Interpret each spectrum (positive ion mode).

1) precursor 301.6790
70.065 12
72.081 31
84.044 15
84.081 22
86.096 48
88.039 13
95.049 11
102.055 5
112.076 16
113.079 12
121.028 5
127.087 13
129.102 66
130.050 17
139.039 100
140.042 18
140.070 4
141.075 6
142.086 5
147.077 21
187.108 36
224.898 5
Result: Small ions: 95.049 C6H7O+, 88.039 C3H6NO2+, 86.096 C5H12N+, 84.081 C5H10N+, 84.044 C4H6NO+, 72.081 C4H10N+, 70.065 C4H8N+. Observed at 3.0 min.

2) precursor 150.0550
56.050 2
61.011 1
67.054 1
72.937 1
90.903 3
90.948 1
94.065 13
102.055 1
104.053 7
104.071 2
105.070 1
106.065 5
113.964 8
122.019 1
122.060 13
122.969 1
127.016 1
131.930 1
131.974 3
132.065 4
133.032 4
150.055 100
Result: Composition C8H8NO2+; not identified further. Observed at 1.7 min.

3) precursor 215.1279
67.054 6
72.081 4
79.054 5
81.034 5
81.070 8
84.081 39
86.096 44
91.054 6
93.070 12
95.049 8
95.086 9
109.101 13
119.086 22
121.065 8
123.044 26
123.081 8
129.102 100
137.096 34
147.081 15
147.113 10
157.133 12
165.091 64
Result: Small ions: 157.133 C8H17N2O+, 147.113 C6H15N2O2+, 137.096 C9H13O+, 123.081 C8H11O+, 109.101 C8H13+, 95.086 C7H11+, 95.049 C6H7O+, 93.070 C7H9+, 86.096 C5H12N+, 84.081 C5H10N+, 81.070 C6H9+, 67.054 C5H7+. Observed at 3.2 min.

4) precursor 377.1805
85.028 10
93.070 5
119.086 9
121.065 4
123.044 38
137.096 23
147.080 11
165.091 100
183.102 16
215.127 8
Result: Best ion formula, uncertain: C17H29O9+. Observed at 3.2 min.
Annotated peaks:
85.028 C4H5O2+
93.070 C7H9+
119.086 C9H11+
121.065 C8H9O+
123.044 C7H7O2+
137.096 C9H13O+
147.080 C10H11O+
165.091 C10H13O2+
183.102 C10H15O3+
215.127 C11H19O4+

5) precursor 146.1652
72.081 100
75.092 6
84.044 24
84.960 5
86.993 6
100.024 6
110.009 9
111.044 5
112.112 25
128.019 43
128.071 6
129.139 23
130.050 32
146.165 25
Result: Likely spermidine, NCCCCNCCCN (C7H19N3, [M+H]+). Observed at 0.9 min.

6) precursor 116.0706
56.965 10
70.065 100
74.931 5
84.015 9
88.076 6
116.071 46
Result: Tentatively Proline, O=C(O)C1CCCN1 (C5H9NO2, [M+H]+). Class: Carboxylic acids and derivatives. Observed at 0.5 min.
Candidates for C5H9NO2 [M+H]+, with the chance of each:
Proline, O=C(O)C1CCCN1 (0.59)
not listed (0.41)
Annotated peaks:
70.065 C4H8N+
88.076 C4H10NO+
116.071 precursor

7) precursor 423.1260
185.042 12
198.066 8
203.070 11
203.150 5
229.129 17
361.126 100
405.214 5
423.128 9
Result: C18H24NaO10+; most likely C18H24O10 as [M+Na]+. No structure assigned. Observed at 3.3 min.
Annotated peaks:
185.042 C6H10NaO5+
203.070 C12H11O3+
361.126 C17H22NaO7+
423.128 precursor

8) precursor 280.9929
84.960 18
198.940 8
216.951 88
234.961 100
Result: Likely inorganic or metal-containing ion. Observed at 0.8 min.

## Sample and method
Species: Arabidopsis thaliana
Mass spectrometer: Q Exactive
Genotype: tt4-2 mutant expressing kava SPS1
Project: Expression of kava SPS1, SPS2, and CHS in Arabidopsis thaliana
